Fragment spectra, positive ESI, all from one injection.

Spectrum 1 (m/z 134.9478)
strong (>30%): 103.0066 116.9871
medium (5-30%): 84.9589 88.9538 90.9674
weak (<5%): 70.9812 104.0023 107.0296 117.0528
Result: Likely inorganic or metal-containing ion. RT 12.1 min.

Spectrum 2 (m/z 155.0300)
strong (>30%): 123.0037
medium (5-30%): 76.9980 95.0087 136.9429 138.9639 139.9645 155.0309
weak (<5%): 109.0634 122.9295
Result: Neutral losses: CH4O to 123.0037, C2H4O2 to 95.0087. No confident formula. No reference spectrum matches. RT 13.6 min.

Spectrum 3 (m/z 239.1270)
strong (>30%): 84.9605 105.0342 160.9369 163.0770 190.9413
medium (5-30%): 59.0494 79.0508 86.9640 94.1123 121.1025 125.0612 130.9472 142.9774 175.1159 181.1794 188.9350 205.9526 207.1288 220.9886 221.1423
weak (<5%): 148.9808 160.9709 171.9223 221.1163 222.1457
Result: Tentative composition C13H19O4+. This scan alone may not settle the call. RT 12.3 min.

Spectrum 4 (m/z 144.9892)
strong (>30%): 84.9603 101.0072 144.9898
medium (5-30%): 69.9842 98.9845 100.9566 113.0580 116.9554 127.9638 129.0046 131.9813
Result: Likely inorganic or metal-containing ion. RT 13.4 min.

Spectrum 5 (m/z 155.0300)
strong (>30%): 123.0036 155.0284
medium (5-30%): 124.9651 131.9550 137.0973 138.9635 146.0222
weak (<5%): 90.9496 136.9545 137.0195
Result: Neutral losses: CH4O to 123.0036. No confident formula. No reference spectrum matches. RT 12.0 min.

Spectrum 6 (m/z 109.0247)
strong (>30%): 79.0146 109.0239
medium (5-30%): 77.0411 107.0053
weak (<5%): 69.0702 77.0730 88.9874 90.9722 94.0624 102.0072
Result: Neutral losses: CH2O to 79.0146. No confident formula. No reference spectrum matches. RT 12.1 min.

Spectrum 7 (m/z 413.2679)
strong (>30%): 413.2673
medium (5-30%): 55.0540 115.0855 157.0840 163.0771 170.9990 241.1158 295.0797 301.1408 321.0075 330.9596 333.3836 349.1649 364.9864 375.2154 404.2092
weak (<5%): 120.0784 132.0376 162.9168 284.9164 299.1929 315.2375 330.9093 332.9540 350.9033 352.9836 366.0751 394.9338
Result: Tentative composition C24H38NaO4+. RT 12.8 min.

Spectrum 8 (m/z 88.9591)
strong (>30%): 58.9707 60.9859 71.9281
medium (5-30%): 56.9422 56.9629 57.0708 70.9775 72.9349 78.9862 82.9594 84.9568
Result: Likely inorganic or metal-containing ion. RT 12.5 min.

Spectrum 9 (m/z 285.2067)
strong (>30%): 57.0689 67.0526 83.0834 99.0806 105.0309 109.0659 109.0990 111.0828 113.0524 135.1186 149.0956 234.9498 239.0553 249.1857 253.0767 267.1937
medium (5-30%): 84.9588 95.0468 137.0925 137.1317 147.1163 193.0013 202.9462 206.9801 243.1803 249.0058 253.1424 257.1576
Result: Composition C16H29O4+; not identified further. Some main peaks are unassigned, so the spectrum may be mixed. RT 13.9 min.

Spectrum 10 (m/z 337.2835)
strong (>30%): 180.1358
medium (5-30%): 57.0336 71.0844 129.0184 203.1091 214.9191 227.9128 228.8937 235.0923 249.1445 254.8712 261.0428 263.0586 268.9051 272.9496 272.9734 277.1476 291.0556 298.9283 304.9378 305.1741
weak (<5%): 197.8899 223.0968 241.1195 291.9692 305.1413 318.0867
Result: No confident formula. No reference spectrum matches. RT 13.1 min.

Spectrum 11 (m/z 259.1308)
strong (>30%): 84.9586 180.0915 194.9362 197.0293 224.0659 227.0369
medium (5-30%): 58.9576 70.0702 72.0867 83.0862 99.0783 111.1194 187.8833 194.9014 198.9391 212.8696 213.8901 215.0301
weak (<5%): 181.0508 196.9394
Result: Tentative composition C14H20NaO3+. Another ion of the same compound would help confirm this. Some main peaks are unassigned, so the spectrum may be mixed. RT 14.0 min.

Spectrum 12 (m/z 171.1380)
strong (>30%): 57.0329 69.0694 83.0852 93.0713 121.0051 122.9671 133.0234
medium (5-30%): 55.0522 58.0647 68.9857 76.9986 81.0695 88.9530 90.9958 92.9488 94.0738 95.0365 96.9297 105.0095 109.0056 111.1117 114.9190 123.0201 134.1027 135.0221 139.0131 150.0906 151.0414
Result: Ion C10H19O2+, likely [M+H]+ of C10H18O2; structure open. Some main peaks are unassigned, so the spectrum may be mixed. RT 13.7 min.

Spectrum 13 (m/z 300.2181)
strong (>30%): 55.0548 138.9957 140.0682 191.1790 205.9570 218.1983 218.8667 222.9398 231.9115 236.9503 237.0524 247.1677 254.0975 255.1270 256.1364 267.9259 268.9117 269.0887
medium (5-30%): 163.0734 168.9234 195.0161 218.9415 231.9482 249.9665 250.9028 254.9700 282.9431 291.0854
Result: Tentative composition C16H30NO4+. Some main peaks are unassigned, so the spectrum may be mixed. RT 13.0 min.

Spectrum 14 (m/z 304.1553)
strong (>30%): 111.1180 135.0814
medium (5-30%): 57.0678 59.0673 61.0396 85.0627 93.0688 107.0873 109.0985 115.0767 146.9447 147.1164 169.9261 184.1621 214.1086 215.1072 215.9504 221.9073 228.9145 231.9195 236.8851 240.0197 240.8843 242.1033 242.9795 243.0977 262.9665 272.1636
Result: Composition C17H22NO4+; not identified further. Some main peaks are unassigned, so the spectrum may be mixed. RT 14.0 min.

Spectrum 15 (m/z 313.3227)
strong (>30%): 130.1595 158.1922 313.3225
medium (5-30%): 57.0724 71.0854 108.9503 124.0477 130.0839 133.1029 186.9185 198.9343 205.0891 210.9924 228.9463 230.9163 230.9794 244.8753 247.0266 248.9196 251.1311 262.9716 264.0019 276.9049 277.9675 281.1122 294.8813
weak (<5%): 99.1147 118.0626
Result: Tentative composition C19H41N2O+. RT 12.2 min.

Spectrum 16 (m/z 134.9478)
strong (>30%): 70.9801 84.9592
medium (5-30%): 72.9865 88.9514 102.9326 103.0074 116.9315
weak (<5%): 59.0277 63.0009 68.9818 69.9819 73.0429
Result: Likely inorganic or metal-containing ion. RT 12.8 min.

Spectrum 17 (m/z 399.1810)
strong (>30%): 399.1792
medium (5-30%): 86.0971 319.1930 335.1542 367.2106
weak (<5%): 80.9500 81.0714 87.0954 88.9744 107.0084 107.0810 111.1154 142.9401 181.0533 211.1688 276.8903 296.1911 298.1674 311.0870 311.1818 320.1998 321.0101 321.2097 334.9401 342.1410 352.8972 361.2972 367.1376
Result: No confident formula. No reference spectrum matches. RT 13.9 min.

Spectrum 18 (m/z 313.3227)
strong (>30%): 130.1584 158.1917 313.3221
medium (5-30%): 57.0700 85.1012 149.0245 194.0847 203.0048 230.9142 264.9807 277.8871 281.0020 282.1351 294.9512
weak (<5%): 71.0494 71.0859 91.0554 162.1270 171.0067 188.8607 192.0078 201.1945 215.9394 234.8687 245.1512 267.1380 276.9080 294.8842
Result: Ion C19H41N2O+, likely [M+H]+ of C19H40N2O; structure open. RT 13.2 min.
Candidates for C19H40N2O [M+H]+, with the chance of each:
1-decyl-3-octylurea, CCCCCCCCCCNC(=O)NCCCCCCCC, p=10%
not listed, p=90%
Peaks:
313.3221: C19H41N2O+ (precursor)
158.1917: C10H24N+ (C9H17NO lost)
130.1584: C8H20N+ (C11H21NO lost)
91.0554: C7H7+
85.1012: C6H13+
71.0859: C5H11+
71.0494: C4H7O+
57.0700: C4H9+

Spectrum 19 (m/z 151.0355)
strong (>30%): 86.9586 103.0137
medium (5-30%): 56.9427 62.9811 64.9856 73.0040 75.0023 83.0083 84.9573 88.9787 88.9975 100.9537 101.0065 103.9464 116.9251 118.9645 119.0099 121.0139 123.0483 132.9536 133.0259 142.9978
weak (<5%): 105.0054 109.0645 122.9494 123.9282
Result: Neutral losses: CH4O to 119.0099. No confident formula. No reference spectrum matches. RT 12.2 min.

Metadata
MS platform: 6545 Q-TOF LC/MS
Run type: blank
Title: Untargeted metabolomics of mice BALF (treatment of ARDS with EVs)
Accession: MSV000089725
